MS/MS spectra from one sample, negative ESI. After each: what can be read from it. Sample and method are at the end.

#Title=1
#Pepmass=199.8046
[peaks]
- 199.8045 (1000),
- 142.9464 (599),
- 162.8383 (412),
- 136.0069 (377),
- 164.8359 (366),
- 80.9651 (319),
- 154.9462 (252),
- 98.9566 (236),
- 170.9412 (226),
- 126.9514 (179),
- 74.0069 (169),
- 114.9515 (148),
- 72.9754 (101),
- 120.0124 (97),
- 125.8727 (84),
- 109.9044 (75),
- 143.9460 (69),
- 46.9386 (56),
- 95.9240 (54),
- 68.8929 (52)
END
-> Likely inorganic or metal-containing ion. The spectrum may be mixed. Elutes at 75 s. CE 30.

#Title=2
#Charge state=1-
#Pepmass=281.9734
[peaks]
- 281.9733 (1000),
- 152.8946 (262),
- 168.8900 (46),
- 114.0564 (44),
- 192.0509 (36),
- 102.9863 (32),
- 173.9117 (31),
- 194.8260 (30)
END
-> Likely inorganic or metal-containing ion. Elutes at 76 s. CE 30.

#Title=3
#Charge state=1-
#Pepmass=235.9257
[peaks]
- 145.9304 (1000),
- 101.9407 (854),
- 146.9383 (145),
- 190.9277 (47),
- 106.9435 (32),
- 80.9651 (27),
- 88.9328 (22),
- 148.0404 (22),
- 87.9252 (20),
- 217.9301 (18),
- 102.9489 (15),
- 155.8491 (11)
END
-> Likely inorganic or metal-containing ion. Elutes at 76 s. CE 30.

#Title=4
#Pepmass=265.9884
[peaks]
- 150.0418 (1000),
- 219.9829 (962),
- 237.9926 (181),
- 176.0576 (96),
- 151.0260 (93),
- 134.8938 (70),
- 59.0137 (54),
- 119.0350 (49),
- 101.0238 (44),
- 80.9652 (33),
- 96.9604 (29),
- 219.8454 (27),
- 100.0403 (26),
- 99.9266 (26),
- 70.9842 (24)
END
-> Precursor loses CH2O2 to 219.9829. No formula scored well. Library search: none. The spectrum may be mixed. Elutes at 76 s. CE 30.

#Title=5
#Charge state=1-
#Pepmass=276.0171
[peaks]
- 186.0218 (1000) (C7H8NO3S- loss of C2H2O4),
- 248.0222 (711) (C8H10NO6S- loss of CO),
- 230.0117 (275) (C8H8NO5S- loss of CH2O2),
- 204.0324 (201) (C7H10NO4S- loss of C2O3),
- 232.0273 (41) (C8H10NO5S- loss of CO2),
- 130.0870 (24),
- 187.0236 (13),
- 276.0168 (13) (precursor),
- 249.0254 (11)
END
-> Best ion formula, uncertain: C9H10NO7S-. Elutes at 76 s. CE 30.

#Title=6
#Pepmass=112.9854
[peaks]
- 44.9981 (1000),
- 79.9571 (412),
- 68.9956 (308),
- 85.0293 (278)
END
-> Best ion formula, uncertain: C2F3O2-. The spectrum may be mixed. Elutes at 76 s. CE 30.

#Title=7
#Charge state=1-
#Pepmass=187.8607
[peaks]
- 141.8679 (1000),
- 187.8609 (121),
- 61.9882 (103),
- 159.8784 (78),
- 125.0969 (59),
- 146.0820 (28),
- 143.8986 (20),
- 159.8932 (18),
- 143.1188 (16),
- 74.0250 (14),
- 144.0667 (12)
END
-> Likely inorganic or metal-containing ion. Elutes at 77 s. CE 30.

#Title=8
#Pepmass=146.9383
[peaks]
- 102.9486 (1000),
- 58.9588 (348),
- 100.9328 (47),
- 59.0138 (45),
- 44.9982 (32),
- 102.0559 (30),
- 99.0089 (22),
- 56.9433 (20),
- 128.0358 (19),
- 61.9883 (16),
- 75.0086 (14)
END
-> Likely iron adduct ion: FeC2H3O4-. Elutes at 77 s. CE 30.

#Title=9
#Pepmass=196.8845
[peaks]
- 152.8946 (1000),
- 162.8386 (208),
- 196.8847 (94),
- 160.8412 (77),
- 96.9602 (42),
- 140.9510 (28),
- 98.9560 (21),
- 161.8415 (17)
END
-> Likely inorganic or metal-containing ion. Elutes at 77 s. CE 30.

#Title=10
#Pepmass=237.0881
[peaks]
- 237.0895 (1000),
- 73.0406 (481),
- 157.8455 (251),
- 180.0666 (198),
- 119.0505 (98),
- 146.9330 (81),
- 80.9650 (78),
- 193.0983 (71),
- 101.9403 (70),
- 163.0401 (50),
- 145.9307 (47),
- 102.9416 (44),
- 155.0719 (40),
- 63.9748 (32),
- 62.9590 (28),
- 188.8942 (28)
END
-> Precursor loses CO2 to 193.0983. No formula scored well. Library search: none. Elutes at 77 s. CE 30.

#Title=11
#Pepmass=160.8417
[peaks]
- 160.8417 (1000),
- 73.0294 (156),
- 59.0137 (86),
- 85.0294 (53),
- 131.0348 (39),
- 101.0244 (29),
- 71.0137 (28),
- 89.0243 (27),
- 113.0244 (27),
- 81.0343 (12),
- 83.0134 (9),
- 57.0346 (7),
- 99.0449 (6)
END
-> No formula scored well. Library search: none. Elutes at 77 s. CE 30.

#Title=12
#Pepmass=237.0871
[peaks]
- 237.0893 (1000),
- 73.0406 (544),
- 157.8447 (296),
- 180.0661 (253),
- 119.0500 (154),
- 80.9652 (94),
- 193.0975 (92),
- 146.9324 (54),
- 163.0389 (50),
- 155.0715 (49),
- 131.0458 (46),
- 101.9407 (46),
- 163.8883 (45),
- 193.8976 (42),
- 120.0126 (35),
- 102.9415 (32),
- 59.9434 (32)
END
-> Precursor loses CO2 to 193.0975. No formula scored well. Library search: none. Elutes at 77 s. CE 30.

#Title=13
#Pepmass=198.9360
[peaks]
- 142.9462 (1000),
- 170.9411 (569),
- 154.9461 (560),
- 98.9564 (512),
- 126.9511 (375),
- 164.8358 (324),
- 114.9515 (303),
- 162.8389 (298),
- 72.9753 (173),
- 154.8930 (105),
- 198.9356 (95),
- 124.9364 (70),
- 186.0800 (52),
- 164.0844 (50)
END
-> Likely inorganic or metal-containing ion. Elutes at 77 s. CE 30.

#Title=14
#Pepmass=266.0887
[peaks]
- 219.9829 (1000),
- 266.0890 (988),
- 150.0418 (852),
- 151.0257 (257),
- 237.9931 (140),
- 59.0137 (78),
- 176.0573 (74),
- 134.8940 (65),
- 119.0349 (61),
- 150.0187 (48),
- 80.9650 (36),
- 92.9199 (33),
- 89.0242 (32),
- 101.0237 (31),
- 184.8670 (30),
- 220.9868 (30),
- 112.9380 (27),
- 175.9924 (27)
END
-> The ion is C10H12N5O4-. Elutes at 77 s. CE 30.

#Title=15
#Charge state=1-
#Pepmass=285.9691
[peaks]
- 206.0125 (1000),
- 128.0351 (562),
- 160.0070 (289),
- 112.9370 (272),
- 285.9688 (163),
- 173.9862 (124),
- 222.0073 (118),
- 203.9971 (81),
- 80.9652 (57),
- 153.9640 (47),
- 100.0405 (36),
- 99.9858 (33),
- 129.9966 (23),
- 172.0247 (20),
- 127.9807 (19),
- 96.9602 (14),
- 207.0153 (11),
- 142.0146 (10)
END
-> Precursor loses SO3 to 206.0125. Ranked ion formulas (unconfirmed): C6H8NO8S2- (94% of fragment height). Top candidate: [M-H]- of C6H9NO8S2. Assuming C6H8NO8S2-: fragments: 222.0073 C6H8NO6S-, 206.0125 C6H8NO5S-, 203.9971 C6H6NO5S-, 173.9862 C5H4NO4S-, 160.0070 C5H6NO3S-, 153.9640 C2H4NO3S2-, 128.0351 C5H6NO3-, 112.9370 HO3S2-, 80.9652 HO3S-. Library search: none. Elutes at 78 s. CE 30.

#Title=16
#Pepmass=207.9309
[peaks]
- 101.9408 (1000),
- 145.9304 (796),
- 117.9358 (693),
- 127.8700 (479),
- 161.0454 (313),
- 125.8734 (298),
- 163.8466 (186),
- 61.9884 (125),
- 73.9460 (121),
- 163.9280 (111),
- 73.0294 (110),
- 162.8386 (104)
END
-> Likely inorganic or metal-containing ion. Elutes at 78 s. CE 30.

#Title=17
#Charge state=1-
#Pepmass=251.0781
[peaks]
- 251.0781 (1000) (precursor),
- 135.0310 (622) (C5H3N4O-),
- 161.0466 (57) (C7H5N4O- loss of C3H6O3),
- 87.0564 (26) (C3H7N2O-),
- 112.9372 (21),
- 145.8250 (16)
END
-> Tentatively Deoxyinosine, O=c1[nH]cnc2c1ncn2C1CC(O)C(CO)O1 (C10H12N4O4, [M-H]-). Likely class: Purine nucleosides. Elutes at 79 s. CE 30.
Candidates for C10H12N4O4 [M-H]-, with the chance of each: Deoxyinosine, O=c1[nH]cnc2c1ncn2C1CC(O)C(CO)O1: 0.65; something else: 0.35

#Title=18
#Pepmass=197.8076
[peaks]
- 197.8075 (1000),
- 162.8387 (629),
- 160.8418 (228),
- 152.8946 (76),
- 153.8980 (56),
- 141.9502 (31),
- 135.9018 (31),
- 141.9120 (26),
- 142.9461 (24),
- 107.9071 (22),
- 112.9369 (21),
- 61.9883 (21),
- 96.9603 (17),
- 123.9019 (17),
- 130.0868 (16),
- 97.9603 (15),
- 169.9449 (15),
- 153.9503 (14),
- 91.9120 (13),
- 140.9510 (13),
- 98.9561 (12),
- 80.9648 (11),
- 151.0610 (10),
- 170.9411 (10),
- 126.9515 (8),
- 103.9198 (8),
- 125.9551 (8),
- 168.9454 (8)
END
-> Likely inorganic or metal-containing ion. Elutes at 79 s. CE 30.

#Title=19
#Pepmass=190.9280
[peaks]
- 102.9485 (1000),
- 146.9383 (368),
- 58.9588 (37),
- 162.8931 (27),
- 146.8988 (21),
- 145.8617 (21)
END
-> Likely inorganic or metal-containing ion. Elutes at 79 s. CE 30.

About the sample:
Source: Mus musculus
Acquired on: Thermo Orbitrap Exploris 120
Time: 8 weeks
Material: ileal contents
Treatment: sodium fluoride (gavage)
Dose: 12 mg/kg
Extract: 80% methanol-water
Strain: C57BL/6J
Dataset: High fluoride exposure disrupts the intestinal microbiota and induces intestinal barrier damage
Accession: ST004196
